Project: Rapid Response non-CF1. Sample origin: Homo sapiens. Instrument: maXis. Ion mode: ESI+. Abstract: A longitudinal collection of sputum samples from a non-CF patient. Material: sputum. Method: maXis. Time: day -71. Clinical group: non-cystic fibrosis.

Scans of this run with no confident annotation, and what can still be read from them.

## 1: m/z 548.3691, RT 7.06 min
86.094	10
104.107	20 [C5H14NO+]
125.000	10 [C2H6O4P+]
133.087	9
146.981	10
163.023	14
184.072	100
197.978	9 [C3H5NO7P+]
198.978	9 [C7H4O5P+]
250.156	9 [C11H25NO3P+]
270.078	10
277.107	9
304.990	9
327.199	10
339.190	9
371.165	10
453.199	9
465.370	9 [C25H54O5P+ (C3HNO2 lost)]
504.336	9
530.360	13 [C28H53NO6P+ (H2O lost)]
546.335	9
548.374	17 [precursor]
Annotation: A weak lead: LPC 20:2, C28H54NO7P, [M+H]+. Confidence 0.57.

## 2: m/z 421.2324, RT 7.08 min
81.065	10
121.922	13
123.042	12
134.073	11 [C9H10O+•]
141.086	10
146.981	38 [C2H5NaO4P+]
164.067	13
168.979	12
201.106	12
203.045	10 [C6H13NaO4P+]
208.124	12
221.053	29 [C6H15NaO5P+]
222.067	10
253.117	10
321.144	100 [C12H27NaO6P+]
321.189	11
323.158	13 [C12H29NaO6P+ (C6H10O lost)]
335.168	10
340.154	12
342.210	15
383.310	11
421.233	51 [precursor]
Annotation: [M+Na]+ of C18H39O7P; best candidate, uncertain: Tri(butoxyethyl)phosphate, CCCCOCCOP(=O)(OCCOCCCC)OCCOCCCC. Likely class: Organic phosphoric acids and derivatives. Confidence 0.62.
Chance of each structure for C18H39O7P [M+Na]+: Tri(butoxyethyl)phosphate, CCCCOCCOP(=O)(OCCOCCCC)OCCOCCCC (0.66) | not listed (0.34)

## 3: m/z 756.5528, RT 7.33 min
86.095	6
102.060	4
125.966	3
146.981	15
159.027	4
172.079	4
184.073	100
186.082	3
213.092	3
237.217	4
246.138	3
366.315	3
478.278	17
478.376	3
479.286	5
552.522	6
572.477	3
573.487	8 [C37H65O4+]
575.510	4
697.474	8
699.492	4
756.543	5
Annotation: Likely formula C42H78NO8P ([M+H]+, ion C42H79NO8P+). Confidence 0.77.

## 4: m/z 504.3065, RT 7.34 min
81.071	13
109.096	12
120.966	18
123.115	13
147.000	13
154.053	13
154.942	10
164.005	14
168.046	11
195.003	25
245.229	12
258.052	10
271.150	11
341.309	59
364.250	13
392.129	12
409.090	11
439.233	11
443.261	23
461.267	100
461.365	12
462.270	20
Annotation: The ion is C23H48NNaO7P+.

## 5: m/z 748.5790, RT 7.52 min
61.997	8
82.945	6
126.137	5
163.157	6
178.113	6
184.043	10
184.072	100
185.079	15
205.163	7
225.125	7 [C9H22O4P+]
239.236	9 [C16H31O+]
245.995	8
294.309	5
375.258	5
390.274	8 [C20H41NO4P+]
433.250	5
478.327	5 [C24H49NO6P+]
575.500	9
576.528	7
577.518	18 [C37H69O4+]
612.203	6
746.605	5
Annotation: A weak lead: PC 33:0, C41H82NO8P, [M+H]+. Confidence 0.57.

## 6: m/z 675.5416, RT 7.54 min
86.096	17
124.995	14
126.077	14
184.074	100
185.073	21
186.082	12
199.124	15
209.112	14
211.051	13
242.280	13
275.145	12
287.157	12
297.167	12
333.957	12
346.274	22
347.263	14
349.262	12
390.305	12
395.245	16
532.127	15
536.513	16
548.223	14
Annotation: Tentative composition C37H76N2O6P+.

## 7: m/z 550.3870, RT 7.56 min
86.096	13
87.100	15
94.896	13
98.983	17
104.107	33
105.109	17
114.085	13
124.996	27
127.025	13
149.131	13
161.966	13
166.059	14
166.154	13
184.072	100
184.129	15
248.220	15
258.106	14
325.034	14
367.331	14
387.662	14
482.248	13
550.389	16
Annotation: The ion is C28H57NO7P+.

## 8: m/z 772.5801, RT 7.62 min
99.078	13
157.120	15
164.004	12
184.073	100
185.077	11
197.132	8 [C15H17+]
208.847	7
215.162	8
233.176	7
274.085	7
286.975	7
303.121	7
324.808	7
339.291	13
340.291	9
385.286	9
392.292	10
448.260	13
575.513	7 [C34H72O4P+]
601.528	9
603.534	15 [C39H71O4+]
604.545	7
Annotation: Tentative composition C43H83NO8P+.
